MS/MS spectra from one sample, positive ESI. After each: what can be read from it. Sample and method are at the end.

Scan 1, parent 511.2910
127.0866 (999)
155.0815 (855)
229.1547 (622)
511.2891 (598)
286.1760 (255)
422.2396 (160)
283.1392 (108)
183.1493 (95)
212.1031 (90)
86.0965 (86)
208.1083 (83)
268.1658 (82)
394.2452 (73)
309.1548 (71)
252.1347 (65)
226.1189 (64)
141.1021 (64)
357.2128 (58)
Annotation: Tentative formulas, best first: C28H39N4O5+ (score 0.54, explains 86%). Top candidate: [M+H]+ of C28H38N4O5. Assuming C28H39N4O5+: fragment formulas: 357.2128 C16H29N4O5+, 309.1548 C14H21N4O4+, 286.1760 C13H24N3O4+, 283.1392 C12H19N4O4+, 268.1658 C13H22N3O3+, 252.1347 C12H18N3O3+, 229.1547 C11H21N2O3+, 226.1189 C10H16N3O3+, 212.1031 C9H14N3O3+, 208.1083 C10H14N3O2+, 183.1493 C10H19N2O+, 155.0815 C7H11N2O2+, 141.1021 C7H13N2O+, 127.0866 C6H11N2O+, 86.0965 C5H12N+. Elutes at 1.9 min.

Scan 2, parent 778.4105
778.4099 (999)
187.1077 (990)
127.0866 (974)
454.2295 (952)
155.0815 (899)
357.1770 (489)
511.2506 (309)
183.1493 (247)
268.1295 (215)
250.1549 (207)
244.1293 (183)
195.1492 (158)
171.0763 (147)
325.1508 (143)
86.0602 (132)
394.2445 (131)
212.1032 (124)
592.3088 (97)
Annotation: Ion C35H56N9O11+, likely [M+H]+ of C35H55N9O11; structure open. Elutes at 1.9 min.
Assigned peaks: m/z 778.4099 C35H56N9O11+ (precursor); m/z 592.3088 C27H42N7O8+; m/z 511.2506 C22H35N6O8+; m/z 357.1770 C15H25N4O6+; m/z 325.1508 C14H21N4O5+; m/z 268.1295 C12H18N3O4+; m/z 250.1549 C13H20N3O2+; m/z 244.1293 C10H18N3O4+; m/z 212.1032 C9H14N3O3+; m/z 195.1492 C11H19N2O+; m/z 187.1077 C8H15N2O3+; m/z 183.1493 C10H19N2O+; m/z 171.0763 C7H11N2O3+; m/z 155.0815 C7H11N2O2+; m/z 127.0866 C6H11N2O+; m/z 86.0602 C4H8NO+
Possible structures for C35H55N9O11 [M+H]+ (probability): CC(C)CC(NC(=O)C1CCCN1C(=O)CN)C(=O)NCC(=O)N1CCCC1C(=O)N1CC(O)CC1C(=O)NCC(=O)N1CCCC1C(=O)NC(C)C(=O)O (in silico), p=0.11; something else, p=0.89

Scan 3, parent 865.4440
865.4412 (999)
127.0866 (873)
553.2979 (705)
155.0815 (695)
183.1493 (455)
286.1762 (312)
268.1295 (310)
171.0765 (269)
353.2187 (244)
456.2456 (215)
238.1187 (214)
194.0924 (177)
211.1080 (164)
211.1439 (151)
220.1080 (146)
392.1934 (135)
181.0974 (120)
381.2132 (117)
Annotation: Tentative composition C38H61N10O13+. Elutes at 1.9 min.
Assigned peaks: m/z 865.4412 C38H61N10O13+ (precursor); m/z 286.1762 C13H24N3O4+; m/z 268.1295 C12H18N3O4+; m/z 238.1187 C11H16N3O3+; m/z 220.1080 C11H14N3O2+; m/z 211.1439 C11H19N2O2+; m/z 211.1080 C10H15N2O3+; m/z 194.0924 C9H12N3O2+; m/z 183.1493 C10H19N2O+; m/z 181.0974 C9H13N2O2+; m/z 171.0765 C7H11N2O3+; m/z 155.0815 C7H11N2O2+; m/z 127.0866 C6H11N2O+

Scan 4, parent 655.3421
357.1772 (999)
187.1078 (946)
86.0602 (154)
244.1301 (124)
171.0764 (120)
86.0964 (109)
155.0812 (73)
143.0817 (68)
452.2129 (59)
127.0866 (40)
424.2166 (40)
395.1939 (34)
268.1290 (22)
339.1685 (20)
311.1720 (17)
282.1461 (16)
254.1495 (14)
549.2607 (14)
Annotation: Tentative composition C28H47N8O10+. Elutes at 2.1 min.
Assigned peaks: m/z 187.1078 C8H15N2O3+; m/z 171.0764 C7H11N2O3+; m/z 155.0812 C7H11N2O2+; m/z 143.0817 C6H11N2O2+; m/z 127.0866 C6H11N2O+; m/z 86.0964 C5H12N+; m/z 86.0602 C4H8NO+

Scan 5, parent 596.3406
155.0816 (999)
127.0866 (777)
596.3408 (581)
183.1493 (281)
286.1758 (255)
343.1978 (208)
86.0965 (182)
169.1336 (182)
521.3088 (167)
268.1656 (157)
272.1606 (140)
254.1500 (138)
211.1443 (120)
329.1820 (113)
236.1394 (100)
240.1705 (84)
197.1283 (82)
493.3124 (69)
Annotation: Ion C27H46N7O8+, likely [M+H]+ of C27H45N7O8; structure open. Elutes at 2.1 min.
Assigned peaks: m/z 596.3408 C27H46N7O8+ (precursor); m/z 521.3088 C25H41N6O6+ loss of C2H5NO2; m/z 493.3124 C24H41N6O5+; m/z 343.1978 C15H27N4O5+; m/z 329.1820 C14H25N4O5+; m/z 286.1758 C13H24N3O4+; m/z 272.1606 C12H22N3O4+; m/z 268.1656 C13H22N3O3+; m/z 254.1500 C12H20N3O3+; m/z 240.1705 C12H22N3O2+; m/z 236.1394 C12H18N3O2+; m/z 211.1443 C11H19N2O2+; m/z 197.1283 C10H17N2O2+; m/z 183.1493 C10H19N2O+; m/z 169.1336 C9H17N2O+; m/z 155.0816 C7H11N2O2+; m/z 127.0866 C6H11N2O+; m/z 86.0965 C5H12N+

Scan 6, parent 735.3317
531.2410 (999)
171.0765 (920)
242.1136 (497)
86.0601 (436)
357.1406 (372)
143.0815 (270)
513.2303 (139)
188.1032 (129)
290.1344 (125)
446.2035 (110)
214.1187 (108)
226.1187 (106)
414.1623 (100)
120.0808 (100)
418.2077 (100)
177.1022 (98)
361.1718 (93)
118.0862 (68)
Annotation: Ion C32H47N8O12+, likely [M+H]+ of C32H46N8O12; structure open. Elutes at 2.1 min.
Assigned peaks: m/z 531.2410 C21H35N6O10+; m/z 513.2303 C21H33N6O9+; m/z 414.1623 C16H24N5O8+; m/z 290.1344 C11H20N3O6+; m/z 242.1136 C10H16N3O4+; m/z 226.1187 C10H16N3O3+; m/z 214.1187 C9H16N3O3+; m/z 188.1032 C7H14N3O3+; m/z 177.1022 C10H13N2O+; m/z 171.0765 C7H11N2O3+; m/z 143.0815 C6H11N2O2+; m/z 120.0808 C8H10N+; m/z 118.0862 C5H12NO2+; m/z 86.0601 C4H8NO+
Possible structures for C32H46N8O12 [M+H]+ (probability): CC(NC(=O)CNC(=O)C1CC(O)CN1C(=O)C(Cc1ccccc1)NC(=O)CN)C(=O)NC(CC(=O)O)C(=O)NCC(=O)NC(C(=O)O)C(C)C (in silico), p=0.14; something else, p=0.86

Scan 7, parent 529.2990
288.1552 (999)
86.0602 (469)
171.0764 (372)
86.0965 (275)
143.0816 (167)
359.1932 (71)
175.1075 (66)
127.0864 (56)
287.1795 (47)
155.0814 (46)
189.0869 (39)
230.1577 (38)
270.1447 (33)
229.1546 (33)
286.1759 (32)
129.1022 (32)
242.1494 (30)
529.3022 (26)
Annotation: Ion C23H41N6O8+, likely [M+H]+ of C23H40N6O8; structure open. Elutes at 2.2 min.
Assigned peaks: m/z 529.3022 C23H41N6O8+ (precursor); m/z 359.1932 C15H27N4O6+; m/z 288.1552 C12H22N3O5+; m/z 175.1075 C7H15N2O3+; m/z 171.0764 C7H11N2O3+; m/z 155.0814 C7H11N2O2+; m/z 143.0816 C6H11N2O2+; m/z 127.0864 C6H11N2O+; m/z 86.0965 C5H12N+; m/z 86.0602 C4H8NO+

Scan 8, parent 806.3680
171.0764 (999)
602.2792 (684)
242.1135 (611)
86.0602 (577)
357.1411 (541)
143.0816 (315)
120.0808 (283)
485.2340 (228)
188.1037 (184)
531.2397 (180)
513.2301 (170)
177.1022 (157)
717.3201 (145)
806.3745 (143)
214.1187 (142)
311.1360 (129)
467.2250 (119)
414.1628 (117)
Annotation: Ion C35H52N9O13+, likely [M+H]+ of C35H51N9O13; structure open. Elutes at 2.2 min.
Assigned peaks: m/z 806.3745 C35H52N9O13+ (precursor); m/z 717.3201 C32H45N8O11+ loss of C3H7NO2; m/z 242.1135 C10H16N3O4+; m/z 214.1187 C9H16N3O3+; m/z 188.1037 C7H14N3O3+; m/z 177.1022 C10H13N2O+; m/z 171.0764 C7H11N2O3+; m/z 143.0816 C6H11N2O2+; m/z 120.0808 C8H10N+; m/z 86.0602 C4H8NO+
Possible structures for C35H51N9O13 [M+H]+ (probability): CC(NC(=O)C(NC(=O)CNC(=O)C(CC(=O)O)NC(=O)C(C)NC(=O)CNC(=O)C1CC(O)CN1C(=O)C(Cc1ccccc1)NC(=O)CN)C(C)C)C(=O)O (in silico), p=0.14; something else, p=0.86

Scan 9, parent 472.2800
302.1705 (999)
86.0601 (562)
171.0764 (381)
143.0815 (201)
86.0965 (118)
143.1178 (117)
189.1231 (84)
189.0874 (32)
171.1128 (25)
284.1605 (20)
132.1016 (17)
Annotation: By mass alone: 171.0764 C7H11N2O3+, 143.1178 C7H15N2O+, 143.0815 C6H11N2O2+, 86.0965 C5H12N+, 86.0601 C4H8NO+. Tentative formulas, best first: C26H38N3O5+ (score 0.48, explains 100%). Elutes at 2.3 min.

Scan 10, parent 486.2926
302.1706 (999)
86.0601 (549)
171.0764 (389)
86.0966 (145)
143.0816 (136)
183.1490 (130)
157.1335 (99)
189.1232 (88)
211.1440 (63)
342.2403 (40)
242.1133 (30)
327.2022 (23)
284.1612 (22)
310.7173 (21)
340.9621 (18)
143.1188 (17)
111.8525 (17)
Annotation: By mass alone: 171.0764 C7H11N2O3+, 157.1335 C8H17N2O+, 143.0816 C6H11N2O2+, 86.0966 C5H12N+, 86.0601 C4H8NO+. Tentative formulas, best first: C22H40N5O7+ (score 0.16, explains 90%). Elutes at 2.4 min.

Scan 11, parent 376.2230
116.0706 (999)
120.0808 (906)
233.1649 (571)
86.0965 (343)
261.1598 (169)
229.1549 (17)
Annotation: [M+H]+ of C20H29N3O4; a weak lead is Leu-Phe-Pro, CC(C)CC(N)C(=O)NC(Cc1ccccc1)C(=O)N1CCCC1C(=O)O or something close to it. Elutes at 2.4 min.
Assigned peaks: m/z 261.1598 C15H21N2O2+; m/z 233.1649 C14H21N2O+; m/z 120.0808 C8H10N+; m/z 116.0706 C5H10NO2+; m/z 86.0965 C5H12N+
Possible structures for C20H29N3O4 [M+H]+ (probability): Leu-Phe-Pro, CC(C)CC(N)C(=O)NC(Cc1ccccc1)C(=O)N1CCCC1C(=O)O, p=0.25; Ile-Phe-Pro, CCC(C)C(N)C(=O)NC(Cc1ccccc1)C(=O)N1CCCC1C(=O)O, p=0.09; Phe-Leu-Pro, CC(C)CC(NC(=O)C(N)Cc1ccccc1)C(=O)N1CCCC1C(=O)O, p=0.04; Phe-Ile-Pro, CCC(C)C(NC(=O)C(N)Cc1ccccc1)C(=O)N1CCCC1C(=O)O, p=0.04; something else, p=0.58

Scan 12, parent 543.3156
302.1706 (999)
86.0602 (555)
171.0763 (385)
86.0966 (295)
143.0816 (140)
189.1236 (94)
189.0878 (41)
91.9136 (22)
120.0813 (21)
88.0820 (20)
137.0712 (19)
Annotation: By mass alone: 171.0763 C7H11N2O3+, 143.0816 C6H11N2O2+, 86.0966 C5H12N+, 86.0602 C4H8NO+. Possible markers: 86.0966 (leucine or isoleucine immonium). Elutes at 2.5 min.

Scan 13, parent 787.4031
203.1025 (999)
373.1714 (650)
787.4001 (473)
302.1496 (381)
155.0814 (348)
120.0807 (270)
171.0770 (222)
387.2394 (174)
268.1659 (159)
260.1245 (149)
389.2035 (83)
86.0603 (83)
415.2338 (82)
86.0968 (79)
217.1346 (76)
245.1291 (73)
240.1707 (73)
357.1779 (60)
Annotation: By mass alone: 171.0770 C7H11N2O3+, 155.0814 C7H11N2O2+, 120.0807 C8H10N+, 86.0968 C5H12N+, 86.0603 C4H8NO+. Possible markers: 120.0807 (phenylalanine immonium). Elutes at 2.5 min.

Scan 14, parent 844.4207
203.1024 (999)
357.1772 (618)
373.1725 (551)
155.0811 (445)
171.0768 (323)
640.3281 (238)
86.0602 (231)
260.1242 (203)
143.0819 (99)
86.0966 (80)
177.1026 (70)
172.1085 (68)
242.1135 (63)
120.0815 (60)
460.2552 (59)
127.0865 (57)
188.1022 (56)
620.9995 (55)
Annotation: Tentative composition C39H58N9O12+. Elutes at 2.6 min.
Assigned peaks: m/z 260.1242 C10H18N3O5+; m/z 242.1135 C10H16N3O4+; m/z 203.1024 C8H15N2O4+; m/z 188.1022 C7H14N3O3+; m/z 177.1026 C10H13N2O+; m/z 172.1085 C7H14N3O2+; m/z 171.0768 C7H11N2O3+; m/z 155.0811 C7H11N2O2+; m/z 143.0819 C6H11N2O2+; m/z 127.0865 C6H11N2O+; m/z 120.0815 C8H10N+; m/z 86.0966 C5H12N+; m/z 86.0602 C4H8NO+

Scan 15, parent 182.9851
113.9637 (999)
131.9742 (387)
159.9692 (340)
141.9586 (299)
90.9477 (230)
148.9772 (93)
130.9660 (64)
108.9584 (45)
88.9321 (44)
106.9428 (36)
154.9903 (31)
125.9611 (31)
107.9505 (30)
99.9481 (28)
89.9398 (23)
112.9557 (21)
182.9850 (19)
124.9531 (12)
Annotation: Likely inorganic or metal-containing ion. Elutes at 2.6 min.

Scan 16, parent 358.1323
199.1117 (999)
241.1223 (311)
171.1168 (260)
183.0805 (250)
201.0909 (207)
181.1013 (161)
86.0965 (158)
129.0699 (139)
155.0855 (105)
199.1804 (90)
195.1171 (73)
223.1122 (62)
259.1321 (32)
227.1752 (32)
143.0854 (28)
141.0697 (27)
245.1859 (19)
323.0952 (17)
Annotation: Tentative composition C16H24NO6S+. Elutes at 2.6 min.
Assigned peaks: m/z 201.0909 C13H13O2+; m/z 199.1117 C14H15O+; m/z 195.1171 C15H15+; m/z 183.0805 C13H11O+; m/z 181.1013 C14H13+; m/z 171.1168 C13H15+; m/z 155.0855 C12H11+; m/z 129.0699 C10H9+

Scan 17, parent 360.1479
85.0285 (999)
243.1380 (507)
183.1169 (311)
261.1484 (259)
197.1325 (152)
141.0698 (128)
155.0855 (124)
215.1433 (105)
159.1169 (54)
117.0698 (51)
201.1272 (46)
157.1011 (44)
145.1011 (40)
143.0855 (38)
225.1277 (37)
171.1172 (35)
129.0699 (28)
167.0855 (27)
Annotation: By mass alone: 159.1169 C12H15+, 155.0855 C12H11+, 141.0698 C11H9+, 117.0698 C9H9+, 85.0285 C4H5O2+. Elutes at 2.7 min.

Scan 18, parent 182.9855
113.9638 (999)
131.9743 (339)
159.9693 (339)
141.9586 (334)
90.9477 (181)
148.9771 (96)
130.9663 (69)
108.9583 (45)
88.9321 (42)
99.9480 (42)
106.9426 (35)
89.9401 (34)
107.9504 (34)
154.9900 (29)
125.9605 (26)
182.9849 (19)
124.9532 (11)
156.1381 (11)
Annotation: Likely inorganic or metal-containing ion. Elutes at 2.9 min.

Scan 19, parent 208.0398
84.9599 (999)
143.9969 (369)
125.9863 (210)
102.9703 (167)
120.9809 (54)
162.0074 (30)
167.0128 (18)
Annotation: Probably not a sample metabolite as such: calcium adduct ion, CaC7H10N3O2+. Elutes at 3.0 min.

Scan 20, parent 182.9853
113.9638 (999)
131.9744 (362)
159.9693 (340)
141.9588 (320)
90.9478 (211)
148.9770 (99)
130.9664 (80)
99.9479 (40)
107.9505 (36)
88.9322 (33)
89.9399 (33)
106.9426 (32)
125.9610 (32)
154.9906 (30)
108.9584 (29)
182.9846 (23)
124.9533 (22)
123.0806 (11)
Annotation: Likely inorganic or metal-containing ion. Elutes at 3.1 min.

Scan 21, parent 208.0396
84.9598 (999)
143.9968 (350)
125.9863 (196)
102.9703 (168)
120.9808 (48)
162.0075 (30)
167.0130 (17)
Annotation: Probably not a sample metabolite as such: calcium adduct ion, CaC7H10N3O2+. Elutes at 3.1 min.

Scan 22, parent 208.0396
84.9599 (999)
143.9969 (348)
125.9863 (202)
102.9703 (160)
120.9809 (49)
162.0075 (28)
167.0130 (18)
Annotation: Probably not a sample metabolite as such: calcium adduct ion, CaC7H10N3O2+. Elutes at 3.2 min.

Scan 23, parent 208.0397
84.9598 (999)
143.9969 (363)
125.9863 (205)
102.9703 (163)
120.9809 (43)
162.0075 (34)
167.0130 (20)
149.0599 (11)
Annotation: Probably not a sample metabolite as such: calcium adduct ion, CaC7H10N3O2+. Elutes at 3.4 min.

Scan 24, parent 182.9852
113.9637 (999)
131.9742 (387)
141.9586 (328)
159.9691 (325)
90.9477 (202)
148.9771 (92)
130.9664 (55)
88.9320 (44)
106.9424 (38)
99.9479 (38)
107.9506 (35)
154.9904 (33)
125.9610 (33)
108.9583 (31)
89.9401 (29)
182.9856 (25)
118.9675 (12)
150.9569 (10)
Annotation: Likely inorganic or metal-containing ion. Elutes at 3.6 min.

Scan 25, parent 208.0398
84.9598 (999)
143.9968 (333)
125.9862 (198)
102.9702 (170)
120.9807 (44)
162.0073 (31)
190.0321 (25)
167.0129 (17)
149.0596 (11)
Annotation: Probably not a sample metabolite as such: calcium adduct ion, CaC7H10N3O2+. Elutes at 3.6 min.

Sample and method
Organism or sample type: Pseudomonas sp. 1606
MS platform: Q Exactive
Preparation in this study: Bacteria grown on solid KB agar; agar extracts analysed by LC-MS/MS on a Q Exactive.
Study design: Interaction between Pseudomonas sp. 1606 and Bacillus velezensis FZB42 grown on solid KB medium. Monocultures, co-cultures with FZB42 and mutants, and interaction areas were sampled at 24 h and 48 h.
Time: 48 h
Data set: Pseud Bac interaction
